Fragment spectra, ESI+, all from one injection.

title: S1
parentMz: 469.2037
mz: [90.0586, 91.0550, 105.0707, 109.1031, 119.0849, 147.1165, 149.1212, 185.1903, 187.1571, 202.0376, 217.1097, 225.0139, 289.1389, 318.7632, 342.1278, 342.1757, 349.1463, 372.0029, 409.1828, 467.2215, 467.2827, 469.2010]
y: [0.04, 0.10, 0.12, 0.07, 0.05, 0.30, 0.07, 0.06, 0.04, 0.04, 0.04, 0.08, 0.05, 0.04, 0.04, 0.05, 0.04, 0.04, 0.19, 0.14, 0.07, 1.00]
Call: Mass differences fit C2H4O2 to 409.1828. Small ions: 147.1165 C11H15+, 119.0849 C9H11+, 105.0707 C8H9+, 91.0550 C7H7+. tR 291 s.

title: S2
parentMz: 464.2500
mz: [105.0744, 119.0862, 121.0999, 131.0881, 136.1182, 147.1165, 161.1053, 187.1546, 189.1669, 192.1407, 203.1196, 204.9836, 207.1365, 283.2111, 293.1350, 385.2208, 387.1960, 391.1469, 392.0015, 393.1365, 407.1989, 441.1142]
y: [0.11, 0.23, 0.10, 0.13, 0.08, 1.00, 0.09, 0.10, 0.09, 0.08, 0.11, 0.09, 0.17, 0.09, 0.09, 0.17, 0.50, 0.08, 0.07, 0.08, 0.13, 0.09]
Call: Ion C21H38NO10+, likely [M+NH4]+ of C21H34O10; structure open. A better scan would help confirm this. tR 293 s.

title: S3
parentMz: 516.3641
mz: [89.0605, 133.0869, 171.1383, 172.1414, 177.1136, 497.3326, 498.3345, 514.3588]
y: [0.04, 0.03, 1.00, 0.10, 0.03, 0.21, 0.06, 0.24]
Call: Formula candidates: C26H50N3O7+, score 0.22. tR 296 s.

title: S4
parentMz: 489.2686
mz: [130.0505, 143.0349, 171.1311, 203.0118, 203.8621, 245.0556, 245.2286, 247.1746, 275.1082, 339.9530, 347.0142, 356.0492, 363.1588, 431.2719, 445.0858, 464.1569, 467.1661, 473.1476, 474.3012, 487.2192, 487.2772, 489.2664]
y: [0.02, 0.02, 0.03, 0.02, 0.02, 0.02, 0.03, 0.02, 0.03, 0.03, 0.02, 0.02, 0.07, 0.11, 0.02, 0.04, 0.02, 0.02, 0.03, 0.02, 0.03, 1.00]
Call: Ion formula probably C22H42NaO10+. A better scan would help confirm this. tR 298 s.

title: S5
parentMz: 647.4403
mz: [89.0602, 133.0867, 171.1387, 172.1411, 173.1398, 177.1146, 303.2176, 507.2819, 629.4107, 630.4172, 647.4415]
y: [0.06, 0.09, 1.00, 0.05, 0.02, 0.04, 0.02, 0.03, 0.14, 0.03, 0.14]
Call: Small ions: 171.1387 C10H19O2+, 89.0602 C4H9O2+. Formula candidates: C40H59N2O5+, score 0.19. tR 299 s.

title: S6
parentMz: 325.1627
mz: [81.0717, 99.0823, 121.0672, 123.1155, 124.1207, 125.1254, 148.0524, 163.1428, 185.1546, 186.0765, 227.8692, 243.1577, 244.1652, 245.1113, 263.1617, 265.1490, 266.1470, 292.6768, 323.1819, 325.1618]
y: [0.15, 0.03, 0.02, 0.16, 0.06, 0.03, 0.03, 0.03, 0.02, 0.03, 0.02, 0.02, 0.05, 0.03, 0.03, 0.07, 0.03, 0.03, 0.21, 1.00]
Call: Ion formula probably C15H26NaO6+. A better scan would help confirm this. tR 299 s.

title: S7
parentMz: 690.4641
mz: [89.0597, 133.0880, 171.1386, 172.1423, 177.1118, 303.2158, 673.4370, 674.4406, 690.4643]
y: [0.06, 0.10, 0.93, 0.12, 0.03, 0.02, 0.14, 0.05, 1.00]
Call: Mass differences fit NH3 to 673.4370. Fragments: 673.4370 C32H65O14+, 171.1386 C10H19O2+, 89.0597 C4H9O2+. Likely CCCCCCCC(=O)OCCOCCOCCOCCOCCOCCOCCOCCOCCOCCOCCOCCO (C32H64O14, [M+NH4]+). Likely class: Fatty Acyls. tR 300 s.
Ranked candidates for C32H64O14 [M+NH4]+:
  CCCCCCCC(=O)OCCOCCOCCOCCOCCOCCOCCOCCOCCOCCOCCOCCO: 0.78
  something else: 0.22

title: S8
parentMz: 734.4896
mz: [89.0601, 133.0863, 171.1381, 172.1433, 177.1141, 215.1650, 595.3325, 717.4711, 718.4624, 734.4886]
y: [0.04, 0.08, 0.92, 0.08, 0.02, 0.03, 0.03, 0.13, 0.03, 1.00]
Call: Fragment formulas: 171.1381 C10H19O2+, 89.0601 C4H9O2+. Likely CCCCCCCC(=O)OCCOCCOCCOCCOCCOCCOCCOCCOCCOCCOCCOCCOCCO (C34H68O15, [M+NH4]+). Likely class: Fatty Acyls. tR 301 s.
Ranked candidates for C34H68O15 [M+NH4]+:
  CCCCCCCC(=O)OCCOCCOCCOCCOCCOCCOCCOCCOCCOCCOCCOCCOCCO: 0.74
  CCCCC(CC)C(=O)OCCOCCOCCOCCOCCOCCOCCOCCOCCOCCOCCOCCOCCO: 0.04
  something else: 0.22

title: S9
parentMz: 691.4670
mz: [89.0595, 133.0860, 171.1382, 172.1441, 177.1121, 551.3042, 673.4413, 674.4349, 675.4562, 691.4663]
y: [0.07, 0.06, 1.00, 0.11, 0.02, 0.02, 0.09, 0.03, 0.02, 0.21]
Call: [M+NH4]+ of C32H64O14; best candidate, uncertain: CCCCCCCC(=O)OCCOCCOCCOCCOCCOCCOCCOCCOCCOCCOCCOCCO. The selected precursor is its M+1 isotope peak. tR 301 s.

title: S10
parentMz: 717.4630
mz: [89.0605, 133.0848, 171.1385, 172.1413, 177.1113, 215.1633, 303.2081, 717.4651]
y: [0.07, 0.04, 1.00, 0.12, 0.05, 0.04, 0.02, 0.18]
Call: Ion formula probably C34H69O15+. A better scan would help confirm this. tR 301 s.
Ranked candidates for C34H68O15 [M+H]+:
  CCCCC(CC)C(=O)OCCOCCOCCOCCOCCOCCOCCOCCOCCOCCOCCOCCOCCO: 0.10
  CCCCCCCC(=O)OCCOCCOCCOCCOCCOCCOCCOCCOCCOCCOCCOCCOCCO: 0.09
  something else: 0.81

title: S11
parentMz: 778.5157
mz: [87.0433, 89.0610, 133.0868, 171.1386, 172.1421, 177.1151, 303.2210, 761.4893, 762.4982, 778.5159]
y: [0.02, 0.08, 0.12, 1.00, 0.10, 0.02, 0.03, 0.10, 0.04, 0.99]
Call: Mass differences fit NH3 to 761.4893. Fragment formulas: 761.4893 C36H73O16+, 171.1386 C10H19O2+. Likely CCCCCCCC(=O)OCCOCCOCCOCCOCCOCCOCCOCCOCCOCCOCCOCCOCCOCCO (C36H72O16, [M+NH4]+). tR 302 s.
Ranked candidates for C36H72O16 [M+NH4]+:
  CCCCCCCC(=O)OCCOCCOCCOCCOCCOCCOCCOCCOCCOCCOCCOCCOCCOCCO: 0.71
  CCCCC(CC)C(=O)OCCOCCOCCOCCOCCOCCOCCOCCOCCOCCOCCOCCOCCOCCO: 0.04
  something else: 0.25

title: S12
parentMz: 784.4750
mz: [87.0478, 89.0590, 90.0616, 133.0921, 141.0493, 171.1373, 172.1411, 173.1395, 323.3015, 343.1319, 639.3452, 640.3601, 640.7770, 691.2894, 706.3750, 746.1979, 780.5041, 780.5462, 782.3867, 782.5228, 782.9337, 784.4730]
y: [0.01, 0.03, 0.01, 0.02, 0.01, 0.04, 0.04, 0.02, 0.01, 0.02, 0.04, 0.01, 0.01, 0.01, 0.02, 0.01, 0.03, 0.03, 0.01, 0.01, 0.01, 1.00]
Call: Ion formula probably C36H72NaO16+. The selected precursor is its M+1 isotope peak. tR 302 s.

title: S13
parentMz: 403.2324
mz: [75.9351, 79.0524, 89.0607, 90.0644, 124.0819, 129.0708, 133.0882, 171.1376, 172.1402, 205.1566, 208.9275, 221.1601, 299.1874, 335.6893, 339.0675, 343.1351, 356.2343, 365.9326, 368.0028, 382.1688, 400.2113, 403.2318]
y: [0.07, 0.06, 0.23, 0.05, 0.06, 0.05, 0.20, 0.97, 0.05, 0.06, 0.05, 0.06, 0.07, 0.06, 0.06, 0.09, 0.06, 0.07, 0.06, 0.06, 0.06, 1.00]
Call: Fragments: 171.1376 C10H19O2+, 89.0607 C4H9O2+. Ion formula probably C20H35O8+. tR 302 s.

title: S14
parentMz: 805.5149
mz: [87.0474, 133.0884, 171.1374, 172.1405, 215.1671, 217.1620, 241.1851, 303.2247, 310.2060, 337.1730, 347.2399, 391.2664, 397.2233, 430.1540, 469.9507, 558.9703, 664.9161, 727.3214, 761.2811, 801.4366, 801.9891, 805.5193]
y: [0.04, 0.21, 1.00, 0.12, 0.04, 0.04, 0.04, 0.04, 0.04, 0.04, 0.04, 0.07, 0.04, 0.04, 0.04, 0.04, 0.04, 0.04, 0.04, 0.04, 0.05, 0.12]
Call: Ion formula probably C38H77O17+. A better scan would help confirm this. tR 303 s.
Ranked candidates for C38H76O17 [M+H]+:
  CCCCC(CC)C(=O)OCCOCCOCCOCCOCCOCCOCCOCCOCCOCCOCCOCCOCCOCCOCCO: 0.09
  CCCCCCCC(=O)OCCOCCOCCOCCOCCOCCOCCOCCOCCOCCOCCOCCOCCOCCOCCO: 0.06
  something else: 0.85

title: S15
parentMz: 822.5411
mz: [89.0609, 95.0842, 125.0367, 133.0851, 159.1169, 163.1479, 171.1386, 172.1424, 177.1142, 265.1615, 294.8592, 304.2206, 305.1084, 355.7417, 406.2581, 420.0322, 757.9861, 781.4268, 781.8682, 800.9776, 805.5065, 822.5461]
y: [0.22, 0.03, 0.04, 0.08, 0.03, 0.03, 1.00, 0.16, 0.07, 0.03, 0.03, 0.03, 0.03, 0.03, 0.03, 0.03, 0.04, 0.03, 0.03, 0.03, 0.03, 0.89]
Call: Fragments: 171.1386 C10H19O2+, 89.0609 C4H9O2+. [M+NH4]+ of C38H76O17; best candidate, uncertain: CCCCCCCC(=O)OCCOCCOCCOCCOCCOCCOCCOCCOCCOCCOCCOCCOCCOCCOCCO. Likely class: Fatty Acyls. tR 303 s.
Ranked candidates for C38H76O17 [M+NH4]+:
  CCCCCCCC(=O)OCCOCCOCCOCCOCCOCCOCCOCCOCCOCCOCCOCCOCCOCCOCCO: 0.69
  CCCCC(CC)C(=O)OCCOCCOCCOCCOCCOCCOCCOCCOCCOCCOCCOCCOCCOCCOCCO: 0.04
  something else: 0.27

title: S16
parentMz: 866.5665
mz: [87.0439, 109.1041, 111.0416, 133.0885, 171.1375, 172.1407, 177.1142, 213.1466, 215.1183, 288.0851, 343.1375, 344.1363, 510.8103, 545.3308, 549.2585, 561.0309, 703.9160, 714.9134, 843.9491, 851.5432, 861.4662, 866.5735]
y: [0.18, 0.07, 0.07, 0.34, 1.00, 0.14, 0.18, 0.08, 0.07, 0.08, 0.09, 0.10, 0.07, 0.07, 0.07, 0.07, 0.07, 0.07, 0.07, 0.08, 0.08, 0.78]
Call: Ion formula probably C40H84NO18+. A better scan would help confirm this. tR 304 s.

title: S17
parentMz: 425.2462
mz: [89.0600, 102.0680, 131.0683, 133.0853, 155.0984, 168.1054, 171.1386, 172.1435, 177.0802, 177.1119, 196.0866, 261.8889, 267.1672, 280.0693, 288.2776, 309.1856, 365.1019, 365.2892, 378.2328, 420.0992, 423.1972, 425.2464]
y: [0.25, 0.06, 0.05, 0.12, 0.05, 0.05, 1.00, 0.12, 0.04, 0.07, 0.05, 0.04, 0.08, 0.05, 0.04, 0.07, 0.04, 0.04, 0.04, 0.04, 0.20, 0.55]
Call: Small ions: 171.1386 C10H19O2+, 89.0600 C4H9O2+. tR 304 s.

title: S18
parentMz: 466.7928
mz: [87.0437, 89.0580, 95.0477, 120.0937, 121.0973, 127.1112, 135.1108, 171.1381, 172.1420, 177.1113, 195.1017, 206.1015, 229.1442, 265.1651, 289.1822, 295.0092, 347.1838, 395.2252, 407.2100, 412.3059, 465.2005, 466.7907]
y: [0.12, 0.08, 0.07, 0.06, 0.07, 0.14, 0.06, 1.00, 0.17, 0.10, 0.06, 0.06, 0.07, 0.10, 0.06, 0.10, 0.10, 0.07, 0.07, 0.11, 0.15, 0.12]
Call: Small ions: 121.0973 C4H13N2O2+, 87.0437 C4H7O2+. tR 304 s.

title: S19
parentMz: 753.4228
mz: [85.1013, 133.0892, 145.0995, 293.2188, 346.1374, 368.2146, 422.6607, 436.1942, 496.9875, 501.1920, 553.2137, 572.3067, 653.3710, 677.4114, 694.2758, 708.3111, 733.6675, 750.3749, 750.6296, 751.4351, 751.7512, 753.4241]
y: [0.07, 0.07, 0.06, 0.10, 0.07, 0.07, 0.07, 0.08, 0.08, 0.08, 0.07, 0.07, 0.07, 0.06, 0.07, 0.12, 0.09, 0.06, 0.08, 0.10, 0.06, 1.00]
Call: The ion is C34H66NaO16+. This ion alone may not settle the call. tR 305 s.

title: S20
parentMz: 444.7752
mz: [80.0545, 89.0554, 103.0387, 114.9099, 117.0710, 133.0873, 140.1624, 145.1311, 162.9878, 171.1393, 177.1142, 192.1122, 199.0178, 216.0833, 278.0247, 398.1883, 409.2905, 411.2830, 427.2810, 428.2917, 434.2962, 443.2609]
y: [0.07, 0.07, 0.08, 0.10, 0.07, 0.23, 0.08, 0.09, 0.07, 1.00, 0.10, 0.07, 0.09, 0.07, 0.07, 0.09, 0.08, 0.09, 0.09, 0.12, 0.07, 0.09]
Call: Small ions: 171.1393 C10H19O2+, 117.0710 C9H9+, 103.0387 C4H7O3+. tR 305 s.

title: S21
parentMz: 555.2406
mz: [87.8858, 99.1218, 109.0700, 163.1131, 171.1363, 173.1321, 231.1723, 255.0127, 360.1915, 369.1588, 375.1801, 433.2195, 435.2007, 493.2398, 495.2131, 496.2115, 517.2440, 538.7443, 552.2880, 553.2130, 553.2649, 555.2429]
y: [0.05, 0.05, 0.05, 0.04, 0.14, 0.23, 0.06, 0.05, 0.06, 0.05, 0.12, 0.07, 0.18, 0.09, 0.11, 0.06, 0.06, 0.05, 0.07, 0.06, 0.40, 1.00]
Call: Mass differences fit C6H12O6 to 375.1801. Ion formula probably C25H40NaO12+. A better scan would help confirm this. tR 305 s.

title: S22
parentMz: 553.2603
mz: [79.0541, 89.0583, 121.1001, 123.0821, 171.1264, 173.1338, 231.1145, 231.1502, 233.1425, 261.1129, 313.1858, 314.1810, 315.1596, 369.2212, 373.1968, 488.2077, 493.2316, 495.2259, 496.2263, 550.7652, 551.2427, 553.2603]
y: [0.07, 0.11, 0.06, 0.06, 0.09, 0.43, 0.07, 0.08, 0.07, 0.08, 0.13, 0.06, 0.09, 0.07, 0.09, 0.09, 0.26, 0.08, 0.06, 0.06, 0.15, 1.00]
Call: Mass differences fit C6H12O6 to 373.1968. The ion is C26H42NaO11+. A better scan would help confirm this. tR 307 s.

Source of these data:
Sample origin: Homo sapiens
MS platform: maXis impact HD
Study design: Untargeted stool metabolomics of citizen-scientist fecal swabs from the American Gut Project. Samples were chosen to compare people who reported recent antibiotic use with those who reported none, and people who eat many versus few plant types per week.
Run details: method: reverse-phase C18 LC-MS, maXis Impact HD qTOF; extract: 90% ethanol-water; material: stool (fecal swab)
Study: American Gut Phase 1 - Metabolomics
Tags: human, stool, fecal, metabolome
